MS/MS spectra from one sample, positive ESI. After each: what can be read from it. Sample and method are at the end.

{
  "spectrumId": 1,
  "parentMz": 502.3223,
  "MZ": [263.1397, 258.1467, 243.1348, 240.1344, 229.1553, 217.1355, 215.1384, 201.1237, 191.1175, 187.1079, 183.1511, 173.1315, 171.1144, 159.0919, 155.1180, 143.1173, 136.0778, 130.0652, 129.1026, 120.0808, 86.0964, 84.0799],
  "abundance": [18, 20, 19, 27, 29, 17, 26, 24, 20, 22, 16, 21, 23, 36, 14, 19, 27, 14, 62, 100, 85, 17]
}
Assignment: Low-mass fragments fit 159.0919 C10H11N2+, 130.0652 C9H8N+, 120.0808 C8H10N+, 86.0964 C5H12N+. Formula: undetermined. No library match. Observed at 4.4 min.

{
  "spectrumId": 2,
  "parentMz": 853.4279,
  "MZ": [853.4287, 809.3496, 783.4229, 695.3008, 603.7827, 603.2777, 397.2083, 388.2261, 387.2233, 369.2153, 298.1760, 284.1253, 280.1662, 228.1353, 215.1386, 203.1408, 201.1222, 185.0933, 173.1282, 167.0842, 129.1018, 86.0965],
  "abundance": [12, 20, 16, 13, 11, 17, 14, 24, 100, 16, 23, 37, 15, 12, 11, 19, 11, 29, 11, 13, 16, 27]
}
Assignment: Low-mass fragments fit 86.0965 C5H12N+. Formula: undetermined. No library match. Observed at 4.4 min.

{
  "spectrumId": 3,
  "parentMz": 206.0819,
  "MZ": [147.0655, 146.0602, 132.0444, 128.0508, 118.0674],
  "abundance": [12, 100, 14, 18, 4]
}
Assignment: Likely formula C11H11NO3 ([M+H]+, ion C11H12NO3+). Observed at 4.5 min.
Peak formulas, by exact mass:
128.0508 C9H6N+ (C2H6O3 lost)
132.0444 C8H6NO+ (C3H6O2 lost)
146.0602 C9H8NO+ (C2H4O2 lost)

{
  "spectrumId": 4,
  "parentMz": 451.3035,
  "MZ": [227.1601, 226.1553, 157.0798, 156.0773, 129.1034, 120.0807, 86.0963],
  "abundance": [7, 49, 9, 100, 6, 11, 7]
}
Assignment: Low-mass fragments fit 129.1034 C6H13N2O+, 120.0807 C8H10N+, 86.0963 C5H12N+. Formula: undetermined. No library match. Observed at 4.5 min.

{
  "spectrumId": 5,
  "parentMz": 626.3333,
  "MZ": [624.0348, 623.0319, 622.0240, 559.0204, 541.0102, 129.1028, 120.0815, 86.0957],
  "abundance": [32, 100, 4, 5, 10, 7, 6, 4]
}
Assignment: Low-mass fragments fit 129.1028 C6H13N2O+, 120.0815 C8H10N+. Formula: undetermined. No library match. Observed at 4.5 min.

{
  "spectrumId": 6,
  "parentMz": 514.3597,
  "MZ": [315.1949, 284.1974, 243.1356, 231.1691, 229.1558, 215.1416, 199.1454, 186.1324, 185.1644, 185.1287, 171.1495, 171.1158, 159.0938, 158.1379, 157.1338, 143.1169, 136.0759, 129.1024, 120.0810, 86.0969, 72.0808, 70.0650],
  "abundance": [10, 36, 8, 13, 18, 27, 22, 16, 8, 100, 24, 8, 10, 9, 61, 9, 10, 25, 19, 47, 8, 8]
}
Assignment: Likely formula C25H47N5O6 ([M+H]+, ion C25H48N5O6+). Observed at 4.5 min.
Peak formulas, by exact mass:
70.0650 C4H8N+
72.0808 C4H10N+
86.0969 C5H12N+
120.0810 C8H10N+
129.1024 C6H13N2O+
136.0759 C8H10NO+
157.1338 C8H17N2O+
171.1495 C9H19N2O+
185.1287 C9H17N2O2+
185.1644 C10H21N2O+
199.1454 C10H19N2O2+
215.1416 C13H17N3+•
229.1558 C11H21N2O3+
243.1356 C11H19N2O4+
284.1974 C14H26N3O3+

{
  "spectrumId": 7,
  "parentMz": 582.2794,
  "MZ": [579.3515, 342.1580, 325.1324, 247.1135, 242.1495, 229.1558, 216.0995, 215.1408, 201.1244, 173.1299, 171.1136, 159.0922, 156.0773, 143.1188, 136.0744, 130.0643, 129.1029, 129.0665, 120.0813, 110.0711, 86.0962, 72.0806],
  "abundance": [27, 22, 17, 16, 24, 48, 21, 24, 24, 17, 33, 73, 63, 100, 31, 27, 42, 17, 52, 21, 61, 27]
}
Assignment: Low-mass fragments fit 159.0922 C10H11N2+, 143.1188 C7H15N2O+, 129.1029 C6H13N2O+, 120.0813 C8H10N+, 110.0711 C5H8N3+, 86.0962 C5H12N+, 72.0806 C4H10N+. Formula: undetermined. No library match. Observed at 4.7 min.

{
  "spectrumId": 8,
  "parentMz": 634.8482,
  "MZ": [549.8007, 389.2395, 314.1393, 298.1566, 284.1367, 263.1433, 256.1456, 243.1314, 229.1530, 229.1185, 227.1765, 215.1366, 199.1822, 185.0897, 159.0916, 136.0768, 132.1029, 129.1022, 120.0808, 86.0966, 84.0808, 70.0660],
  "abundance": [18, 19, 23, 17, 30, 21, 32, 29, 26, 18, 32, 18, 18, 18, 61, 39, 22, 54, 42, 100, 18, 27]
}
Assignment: Low-mass fragments fit 159.0916 C10H11N2+, 136.0768 C8H10NO+, 132.1029 C6H14NO2+, 120.0808 C8H10N+, 86.0966 C5H12N+, 84.0808 C5H10N+, 70.0660 C4H8N+. Formula: undetermined. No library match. Observed at 4.7 min.

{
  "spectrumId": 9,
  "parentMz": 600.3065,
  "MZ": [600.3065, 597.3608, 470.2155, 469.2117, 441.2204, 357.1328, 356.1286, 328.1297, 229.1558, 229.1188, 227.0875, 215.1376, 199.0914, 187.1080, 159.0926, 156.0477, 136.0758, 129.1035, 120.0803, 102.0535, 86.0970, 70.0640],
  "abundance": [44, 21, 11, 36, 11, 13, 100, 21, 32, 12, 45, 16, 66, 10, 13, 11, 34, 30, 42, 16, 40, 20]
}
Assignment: Low-mass fragments fit 129.1035 C6H13N2O+, 120.0803 C8H10N+, 86.0970 C5H12N+. Formula: undetermined. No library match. Observed at 4.7 min.

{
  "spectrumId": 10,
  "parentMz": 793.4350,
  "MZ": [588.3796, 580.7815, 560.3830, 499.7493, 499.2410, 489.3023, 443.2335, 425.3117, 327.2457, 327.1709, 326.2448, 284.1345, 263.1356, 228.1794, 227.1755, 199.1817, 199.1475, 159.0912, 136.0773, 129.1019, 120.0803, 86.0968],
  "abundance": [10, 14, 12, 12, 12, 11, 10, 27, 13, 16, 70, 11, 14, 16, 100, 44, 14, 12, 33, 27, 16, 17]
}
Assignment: Low-mass fragments fit 159.0912 C10H11N2+, 120.0803 C8H10N+, 86.0968 C5H12N+. Formula: undetermined. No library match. Observed at 5.0 min.

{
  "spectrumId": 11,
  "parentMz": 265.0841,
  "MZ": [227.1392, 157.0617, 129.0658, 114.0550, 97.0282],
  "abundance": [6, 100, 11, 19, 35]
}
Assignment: Ion formula C15H14NaO3+; adduct and structure open. Another ion of the same compound would help confirm this. Observed at 5.2 min.

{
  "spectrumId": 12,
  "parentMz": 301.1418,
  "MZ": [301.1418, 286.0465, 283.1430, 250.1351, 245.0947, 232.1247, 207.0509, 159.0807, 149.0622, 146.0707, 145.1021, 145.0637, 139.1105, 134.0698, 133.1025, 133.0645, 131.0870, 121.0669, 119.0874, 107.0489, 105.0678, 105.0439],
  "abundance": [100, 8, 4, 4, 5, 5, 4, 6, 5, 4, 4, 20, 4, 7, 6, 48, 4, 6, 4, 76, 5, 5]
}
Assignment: Low-mass fragments fit 146.0707 C8H8N3+, 145.1021 C11H13+. Formula: undetermined. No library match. Observed at 5.3 min.

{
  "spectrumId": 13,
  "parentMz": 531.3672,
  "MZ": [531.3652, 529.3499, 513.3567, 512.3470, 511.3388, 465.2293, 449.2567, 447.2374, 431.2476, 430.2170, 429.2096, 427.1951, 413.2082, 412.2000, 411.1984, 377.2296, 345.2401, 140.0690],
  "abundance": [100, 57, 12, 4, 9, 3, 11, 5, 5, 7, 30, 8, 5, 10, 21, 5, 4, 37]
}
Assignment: Likely formula C30H52O6 ([M+Na]+, ion C30H52NaO6+). Observed at 6.8 min.

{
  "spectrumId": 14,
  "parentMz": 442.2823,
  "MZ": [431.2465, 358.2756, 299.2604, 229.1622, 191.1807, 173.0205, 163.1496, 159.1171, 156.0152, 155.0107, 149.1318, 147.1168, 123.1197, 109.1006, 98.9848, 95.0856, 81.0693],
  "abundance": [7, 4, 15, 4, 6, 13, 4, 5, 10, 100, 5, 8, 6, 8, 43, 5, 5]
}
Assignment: Low-mass fragments fit 147.1168 C11H15+, 109.1006 C8H13+, 95.0856 C7H11+. Formula: undetermined. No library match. Observed at 6.8 min.

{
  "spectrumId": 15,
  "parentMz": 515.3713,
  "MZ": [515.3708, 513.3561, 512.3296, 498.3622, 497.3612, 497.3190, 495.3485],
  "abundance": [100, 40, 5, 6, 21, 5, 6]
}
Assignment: Ion formula C30H52NaO5+; adduct and structure open. Observed at 7.3 min.

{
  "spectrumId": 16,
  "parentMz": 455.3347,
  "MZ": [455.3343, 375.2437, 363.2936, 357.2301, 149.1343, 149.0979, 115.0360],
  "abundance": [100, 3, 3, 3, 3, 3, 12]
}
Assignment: Ion formula probably C24H48NaO6+. Observed at 7.8 min.

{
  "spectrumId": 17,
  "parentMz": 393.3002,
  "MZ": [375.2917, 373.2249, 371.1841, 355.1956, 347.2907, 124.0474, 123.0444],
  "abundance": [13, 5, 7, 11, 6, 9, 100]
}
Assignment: Ion formula probably C24H41O4+. The call may need more than this one scan. Observed at 7.9 min.
Possible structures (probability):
Hyodeoxycholic acid, CC(CCC(=O)O)C1CCC2C3CC(O)C4CC(O)CCC4(C)C3CCC12C as [M+H]+ (0.05)
1beta,3alpha-Dihydroxy-5beta-cholan-24-oic Acid, CC(CCC(=O)O)C1CCC2C3CCC4CC(O)CC(O)C4(C)C3CCC12C as [M+H]+ (0.04)
Deoxycholic acid, CC(CCC(=O)O)C1CCC2C3CCC4CC(O)CCC4(C)C3CC(O)C12C as [M+H]+ (0.04)
CC(CCC(=O)O)C1CCC(C)C2C(O)CC3CC(O)CCC3(C)C2CC(O)C1 as [M+H-H2O]+ (0.04)
CC(CCC(=O)O)C1CCC2C3CCC4CC(O)CCC4(C)C3C(O)CC12C as [M+H]+ (0.03)
none of these (0.80)
Peak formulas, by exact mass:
123.0444 C7H7O2+
375.2917 C24H39O3+ (H2O lost)

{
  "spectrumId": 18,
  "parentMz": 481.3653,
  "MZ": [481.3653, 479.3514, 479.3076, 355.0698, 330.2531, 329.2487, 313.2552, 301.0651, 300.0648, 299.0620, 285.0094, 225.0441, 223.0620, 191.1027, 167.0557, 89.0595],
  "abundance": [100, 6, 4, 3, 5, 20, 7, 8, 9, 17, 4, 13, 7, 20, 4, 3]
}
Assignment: Ion formula probably C30H50NaO3+. This scan alone may not settle the call. Observed at 8.3 min.

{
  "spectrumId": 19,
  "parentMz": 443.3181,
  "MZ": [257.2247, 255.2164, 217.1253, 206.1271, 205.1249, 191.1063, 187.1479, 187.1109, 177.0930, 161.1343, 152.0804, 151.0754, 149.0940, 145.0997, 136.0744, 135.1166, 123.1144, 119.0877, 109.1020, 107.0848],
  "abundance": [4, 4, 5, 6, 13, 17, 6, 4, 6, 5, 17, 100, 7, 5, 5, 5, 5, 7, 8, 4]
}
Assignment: Low-mass fragments fit 135.1166 C10H15+, 109.1020 C8H13+. Formula: undetermined. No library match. Observed at 8.3 min.

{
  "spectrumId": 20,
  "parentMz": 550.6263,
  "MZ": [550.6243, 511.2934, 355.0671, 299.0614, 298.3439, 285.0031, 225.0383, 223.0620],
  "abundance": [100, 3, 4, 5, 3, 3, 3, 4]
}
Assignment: Likely siloxane background ion. Observed at 9.2 min.

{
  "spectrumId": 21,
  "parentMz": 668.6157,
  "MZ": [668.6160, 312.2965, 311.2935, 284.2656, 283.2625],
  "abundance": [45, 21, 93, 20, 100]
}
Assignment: Ion formula probably C41H82NO5+. Observed at 9.2 min.
Peak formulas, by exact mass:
283.2625 C18H35O2+
311.2935 C20H39O2+
668.6160 C41H82NO5+ (precursor)

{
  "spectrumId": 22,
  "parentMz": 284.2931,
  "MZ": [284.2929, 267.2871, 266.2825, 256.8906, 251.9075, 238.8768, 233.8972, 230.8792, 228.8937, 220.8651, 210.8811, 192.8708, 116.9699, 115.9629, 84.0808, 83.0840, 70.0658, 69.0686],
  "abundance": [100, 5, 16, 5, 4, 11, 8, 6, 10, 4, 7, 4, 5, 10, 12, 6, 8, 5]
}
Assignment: Precursor loses H2O to 266.2825. Low-mass fragments fit 84.0808 C5H10N+, 70.0658 C4H8N+. Formula: undetermined. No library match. Observed at 9.8 min.

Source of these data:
Organism: Rattus norvegicus
Acquired on: impact
Material: cecal content
Method: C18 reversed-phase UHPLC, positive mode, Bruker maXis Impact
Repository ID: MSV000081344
